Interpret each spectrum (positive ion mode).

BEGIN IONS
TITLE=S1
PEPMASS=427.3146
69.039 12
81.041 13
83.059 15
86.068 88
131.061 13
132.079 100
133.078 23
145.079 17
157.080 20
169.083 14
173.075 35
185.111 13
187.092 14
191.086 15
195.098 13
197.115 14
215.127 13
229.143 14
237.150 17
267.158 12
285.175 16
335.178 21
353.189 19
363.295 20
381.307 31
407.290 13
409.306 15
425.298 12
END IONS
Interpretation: Neutral losses: CH2O2 to 381.307. RT = 322 s

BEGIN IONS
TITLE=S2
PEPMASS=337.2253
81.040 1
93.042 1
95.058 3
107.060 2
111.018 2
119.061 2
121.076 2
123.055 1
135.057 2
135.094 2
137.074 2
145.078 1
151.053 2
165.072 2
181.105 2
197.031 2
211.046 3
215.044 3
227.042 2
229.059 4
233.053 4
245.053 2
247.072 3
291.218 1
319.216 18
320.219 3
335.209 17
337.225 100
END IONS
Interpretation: By mass alone: 121.076 C7H9N2+, 119.061 C7H7N2+, 107.060 C6H7N2+. RT = 289 s

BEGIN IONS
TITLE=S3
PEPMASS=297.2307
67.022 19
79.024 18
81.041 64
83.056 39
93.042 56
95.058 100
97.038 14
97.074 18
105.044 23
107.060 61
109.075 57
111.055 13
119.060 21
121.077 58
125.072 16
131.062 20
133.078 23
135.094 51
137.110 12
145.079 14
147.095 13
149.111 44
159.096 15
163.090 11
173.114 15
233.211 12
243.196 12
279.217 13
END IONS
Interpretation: By mass alone: 119.060 C7H7N2+, 109.075 C6H9N2+, 107.060 C6H7N2+, 105.044 C6H5N2+. RT = 290 s

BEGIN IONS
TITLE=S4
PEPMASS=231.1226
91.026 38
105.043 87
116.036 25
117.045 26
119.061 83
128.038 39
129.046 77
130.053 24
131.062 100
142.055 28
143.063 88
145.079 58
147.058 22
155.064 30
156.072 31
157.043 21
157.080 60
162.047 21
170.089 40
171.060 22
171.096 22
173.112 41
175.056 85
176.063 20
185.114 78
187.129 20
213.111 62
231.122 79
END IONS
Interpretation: Neutral losses: H2O to 213.111. By mass alone: 117.045 C7H5N2+. RT = 289 s

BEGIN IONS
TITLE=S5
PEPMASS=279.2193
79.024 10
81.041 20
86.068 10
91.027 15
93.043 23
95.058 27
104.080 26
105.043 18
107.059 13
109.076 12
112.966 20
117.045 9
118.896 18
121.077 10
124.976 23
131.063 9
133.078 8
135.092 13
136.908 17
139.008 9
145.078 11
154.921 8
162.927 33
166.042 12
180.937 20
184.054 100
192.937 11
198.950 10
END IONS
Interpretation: By mass alone: 135.092 C8H11N2+, 109.076 C6H9N2+. RT = 291 s

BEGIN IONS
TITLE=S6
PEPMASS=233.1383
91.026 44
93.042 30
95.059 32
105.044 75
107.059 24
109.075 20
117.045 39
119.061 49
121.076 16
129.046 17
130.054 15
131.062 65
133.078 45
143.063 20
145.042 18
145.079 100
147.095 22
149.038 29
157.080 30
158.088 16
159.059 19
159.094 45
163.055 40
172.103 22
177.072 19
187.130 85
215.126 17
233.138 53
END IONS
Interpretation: Neutral losses: H2O to 215.126. By mass alone: 121.076 C7H9N2+, 119.061 C7H7N2+, 105.044 C6H5N2+. RT = 305 s

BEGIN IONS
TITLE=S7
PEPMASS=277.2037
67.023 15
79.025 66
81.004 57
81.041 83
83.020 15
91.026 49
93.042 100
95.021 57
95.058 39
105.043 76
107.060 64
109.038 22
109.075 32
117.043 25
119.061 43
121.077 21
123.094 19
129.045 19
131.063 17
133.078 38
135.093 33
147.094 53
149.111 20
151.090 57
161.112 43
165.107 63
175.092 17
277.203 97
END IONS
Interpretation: No confident match or formula. RT = 312 s

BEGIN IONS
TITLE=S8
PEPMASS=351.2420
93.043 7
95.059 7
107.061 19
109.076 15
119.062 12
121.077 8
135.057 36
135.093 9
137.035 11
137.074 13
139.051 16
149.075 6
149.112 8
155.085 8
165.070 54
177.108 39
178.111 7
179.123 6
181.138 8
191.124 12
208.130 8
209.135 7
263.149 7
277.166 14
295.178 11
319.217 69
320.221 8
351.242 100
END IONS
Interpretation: Ion formula probably C23H31N2O+. A better scan would help confirm this. RT = 323 s

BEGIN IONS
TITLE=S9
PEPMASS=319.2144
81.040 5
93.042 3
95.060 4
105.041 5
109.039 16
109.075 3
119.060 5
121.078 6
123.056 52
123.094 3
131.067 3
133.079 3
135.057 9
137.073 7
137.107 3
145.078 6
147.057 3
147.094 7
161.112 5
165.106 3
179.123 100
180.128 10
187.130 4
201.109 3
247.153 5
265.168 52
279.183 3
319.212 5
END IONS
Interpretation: By mass alone: 119.060 C7H7N2+, 109.039 C5H5N2O+. RT = 305 s

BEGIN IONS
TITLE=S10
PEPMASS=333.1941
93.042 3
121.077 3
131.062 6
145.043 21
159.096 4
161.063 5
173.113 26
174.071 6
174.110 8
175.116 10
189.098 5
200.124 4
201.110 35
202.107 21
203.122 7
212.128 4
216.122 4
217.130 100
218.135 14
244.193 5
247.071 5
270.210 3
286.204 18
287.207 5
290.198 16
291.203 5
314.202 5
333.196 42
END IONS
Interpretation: C17H25N4O3+; most likely C17H24N4O3 as [M+H]+. No structure assigned. A better scan would help confirm this. RT = 292 s.
Peaks:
- 189.098 = C6H13N4O3+
- 212.128 = C11H18NO3+
- 217.130 = C8H17N4O3+
- 333.196 = C17H25N4O3+ (precursor)

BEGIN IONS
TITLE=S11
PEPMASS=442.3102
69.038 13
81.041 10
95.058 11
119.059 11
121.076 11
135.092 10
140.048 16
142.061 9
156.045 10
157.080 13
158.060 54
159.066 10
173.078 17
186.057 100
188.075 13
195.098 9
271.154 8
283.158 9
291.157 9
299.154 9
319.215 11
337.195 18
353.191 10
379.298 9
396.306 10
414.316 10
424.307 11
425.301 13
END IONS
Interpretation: Neutral losses: CO to 414.316. By mass alone: 142.061 C5H8N3O2+, 121.076 C7H9N2+. RT = 318 s

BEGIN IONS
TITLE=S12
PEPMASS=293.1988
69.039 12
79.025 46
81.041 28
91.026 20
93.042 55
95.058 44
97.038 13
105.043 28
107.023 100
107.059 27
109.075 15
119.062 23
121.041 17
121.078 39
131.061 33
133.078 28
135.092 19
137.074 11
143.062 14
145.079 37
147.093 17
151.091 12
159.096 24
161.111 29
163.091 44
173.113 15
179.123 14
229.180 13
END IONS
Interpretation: By mass alone: 135.092 C8H11N2+, 109.075 C6H9N2+. RT = 307 s

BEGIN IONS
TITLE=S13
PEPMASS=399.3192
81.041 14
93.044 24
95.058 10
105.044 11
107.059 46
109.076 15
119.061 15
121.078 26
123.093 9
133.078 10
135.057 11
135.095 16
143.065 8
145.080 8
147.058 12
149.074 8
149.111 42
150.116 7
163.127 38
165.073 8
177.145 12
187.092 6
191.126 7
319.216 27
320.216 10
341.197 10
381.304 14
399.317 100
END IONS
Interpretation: By mass alone: 109.076 C6H9N2+, 105.044 C6H5N2+. RT = 320 s

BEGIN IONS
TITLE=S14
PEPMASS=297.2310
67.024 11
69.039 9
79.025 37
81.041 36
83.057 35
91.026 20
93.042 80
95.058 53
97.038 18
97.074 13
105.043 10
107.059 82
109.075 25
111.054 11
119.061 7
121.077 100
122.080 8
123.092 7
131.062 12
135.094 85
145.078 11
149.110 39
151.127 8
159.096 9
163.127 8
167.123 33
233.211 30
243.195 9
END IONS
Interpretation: By mass alone: 123.092 C7H11N2+. RT = 327 s

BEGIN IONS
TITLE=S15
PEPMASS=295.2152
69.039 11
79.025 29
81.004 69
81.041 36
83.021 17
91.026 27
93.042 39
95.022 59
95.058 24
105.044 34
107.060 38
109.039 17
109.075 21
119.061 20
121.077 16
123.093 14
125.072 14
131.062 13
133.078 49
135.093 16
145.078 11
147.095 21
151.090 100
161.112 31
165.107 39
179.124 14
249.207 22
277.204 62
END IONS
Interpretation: Neutral losses: H2O to 277.204. By mass alone: 119.061 C7H7N2+, 107.060 C6H7N2+. RT = 314 s

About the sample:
Organism: Bondarzewia occidentalis
Acquired on: impact HD
Run details: material: mushroom fruiting body tissue; setting: wild collected, mushroom festival, rural; extract: methanol
Project: Mount Pisgah Mushrooms 2019 Samples
Keywords: Mushrooms, Mount Pisgah
